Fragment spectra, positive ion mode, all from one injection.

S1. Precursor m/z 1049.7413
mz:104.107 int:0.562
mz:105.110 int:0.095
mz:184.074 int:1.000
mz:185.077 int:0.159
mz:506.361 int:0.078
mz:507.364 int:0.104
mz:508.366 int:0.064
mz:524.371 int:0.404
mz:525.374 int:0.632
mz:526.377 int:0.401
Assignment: Composition C52H109N2O14P2+; not identified further. What was isolated is the M+2 isotope of that ion. Estimated probability 0.93. tR 9.2 min.

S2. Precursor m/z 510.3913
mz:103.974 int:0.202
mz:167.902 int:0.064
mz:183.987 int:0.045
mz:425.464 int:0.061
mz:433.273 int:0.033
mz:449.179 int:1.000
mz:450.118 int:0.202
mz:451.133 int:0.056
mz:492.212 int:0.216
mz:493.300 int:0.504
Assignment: Best ion formula, uncertain: C26H57NO6P+. Some main peaks are unassigned, so the spectrum may be mixed. tR 10.2 min.

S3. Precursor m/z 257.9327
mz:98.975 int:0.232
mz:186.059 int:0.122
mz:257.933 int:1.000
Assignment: Likely inorganic or metal-containing ion. This scan alone may not settle the call. Estimated probability 0.77. tR 9.4 min.

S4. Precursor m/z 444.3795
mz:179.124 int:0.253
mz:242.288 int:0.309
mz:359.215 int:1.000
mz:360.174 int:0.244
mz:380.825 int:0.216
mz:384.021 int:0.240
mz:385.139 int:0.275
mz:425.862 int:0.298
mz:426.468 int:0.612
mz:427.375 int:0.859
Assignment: Likely siloxane background ion. This scan alone may not settle the call. Estimated probability 0.93. tR 9.8 min.

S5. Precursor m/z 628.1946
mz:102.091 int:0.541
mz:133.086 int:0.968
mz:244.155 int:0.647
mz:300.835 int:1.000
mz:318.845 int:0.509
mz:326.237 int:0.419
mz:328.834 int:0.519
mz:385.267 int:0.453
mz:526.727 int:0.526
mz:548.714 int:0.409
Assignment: Low-mass fragments fit 133.086 C6H13O3+, 102.091 C5H12NO+. tR 10.3 min.

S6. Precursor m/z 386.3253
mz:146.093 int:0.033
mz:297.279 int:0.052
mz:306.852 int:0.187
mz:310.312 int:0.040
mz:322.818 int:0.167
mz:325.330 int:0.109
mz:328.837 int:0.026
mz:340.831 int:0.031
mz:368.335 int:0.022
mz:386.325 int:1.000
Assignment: Best ion formula, uncertain: C22H44NO4+. This scan alone may not settle the call. tR 10.0 min.

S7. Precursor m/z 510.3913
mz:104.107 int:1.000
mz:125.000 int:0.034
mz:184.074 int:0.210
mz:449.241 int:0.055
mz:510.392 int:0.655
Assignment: Fragments: 184.074 C5H15NO4P+, 104.107 C5H14NO+. Probably LPC O-18:0, C26H56NO6P, as [M+H]+. Estimated probability 0.75. tR 10.2 min.

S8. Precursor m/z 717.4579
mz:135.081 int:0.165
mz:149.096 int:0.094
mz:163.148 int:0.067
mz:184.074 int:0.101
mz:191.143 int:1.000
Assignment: [M+NH4]+ of C42H57N3O6, probably Antioxidant TH-1790, Cc1cc(C(C)(C)C)c(O)c(C)c1Cn1c(=O)n(Cc2c(C)cc(C(C)(C)C)c(O)c2C)c(=O)n(Cc2c(C)cc(C(C)(C)C)c(O)c2C)c1=O. Estimated probability 0.82. tR 10.5 min.
Candidates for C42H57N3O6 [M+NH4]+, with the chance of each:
82% Antioxidant TH-1790, Cc1cc(C(C)(C)C)c(O)c(C)c1Cn1c(=O)n(Cc2c(C)cc(C(C)(C)C)c(O)c2C)c(=O)n(Cc2c(C)cc(C(C)(C)C)c(O)c2C)c1=O
18% none of these

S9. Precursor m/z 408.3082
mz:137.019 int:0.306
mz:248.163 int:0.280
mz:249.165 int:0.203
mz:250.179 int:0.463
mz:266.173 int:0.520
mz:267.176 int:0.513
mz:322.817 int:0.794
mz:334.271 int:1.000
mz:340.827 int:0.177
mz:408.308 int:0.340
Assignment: Best ion formula, uncertain: C22H43NNaO4+. Another ion of the same compound would help confirm this. tR 9.8 min.

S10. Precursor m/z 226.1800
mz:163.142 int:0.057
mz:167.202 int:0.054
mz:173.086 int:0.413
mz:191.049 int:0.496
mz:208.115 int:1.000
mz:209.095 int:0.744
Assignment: Composition C13H24NO2+; not identified further. This scan alone may not settle the call. Some main peaks are unassigned, so the spectrum may be mixed. tR 9.9 min.

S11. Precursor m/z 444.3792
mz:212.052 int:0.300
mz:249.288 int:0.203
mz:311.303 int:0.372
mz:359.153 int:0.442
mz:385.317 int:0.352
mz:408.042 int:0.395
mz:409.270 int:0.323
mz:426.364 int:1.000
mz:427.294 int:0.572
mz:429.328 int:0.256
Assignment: Likely siloxane background ion. This scan alone may not settle the call. Estimated probability 0.93. tR 10.4 min.

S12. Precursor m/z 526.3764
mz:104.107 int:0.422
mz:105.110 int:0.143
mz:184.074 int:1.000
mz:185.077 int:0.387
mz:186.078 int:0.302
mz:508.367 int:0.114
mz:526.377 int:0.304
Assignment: Precursor loses H2O to 508.367. Best ion formula, uncertain: C26H55NO7P+. Likely class: Glycerophospholipids. What was isolated is the M+2 isotope of that ion. Estimated probability 0.87. tR 9.3 min.

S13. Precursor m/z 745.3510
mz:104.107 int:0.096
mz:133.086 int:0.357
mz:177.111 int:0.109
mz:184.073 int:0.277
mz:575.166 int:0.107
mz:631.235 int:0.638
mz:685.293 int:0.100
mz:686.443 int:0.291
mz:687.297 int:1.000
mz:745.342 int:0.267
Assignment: Low-mass fragments fit 133.086 C6H13O3+, 104.107 C5H14NO+. tR 10.1 min.

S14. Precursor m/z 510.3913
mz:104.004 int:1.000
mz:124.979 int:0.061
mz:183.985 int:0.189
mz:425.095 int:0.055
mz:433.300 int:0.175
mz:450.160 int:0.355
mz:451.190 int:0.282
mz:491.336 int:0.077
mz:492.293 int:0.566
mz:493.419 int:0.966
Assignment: Best ion formula, uncertain: C26H57NO6P+. Some main peaks are unassigned, so the spectrum may be mixed. tR 10.0 min.

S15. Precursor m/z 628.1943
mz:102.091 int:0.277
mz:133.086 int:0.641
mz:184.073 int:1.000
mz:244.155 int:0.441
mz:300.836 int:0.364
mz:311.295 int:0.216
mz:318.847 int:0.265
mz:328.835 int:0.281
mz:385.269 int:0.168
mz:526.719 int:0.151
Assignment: Likely siloxane background ion. This scan alone may not settle the call. Estimated probability 0.93. tR 10.2 min.

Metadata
Organism: Homo sapiens
Acquired on: LTQ Velos ETD
This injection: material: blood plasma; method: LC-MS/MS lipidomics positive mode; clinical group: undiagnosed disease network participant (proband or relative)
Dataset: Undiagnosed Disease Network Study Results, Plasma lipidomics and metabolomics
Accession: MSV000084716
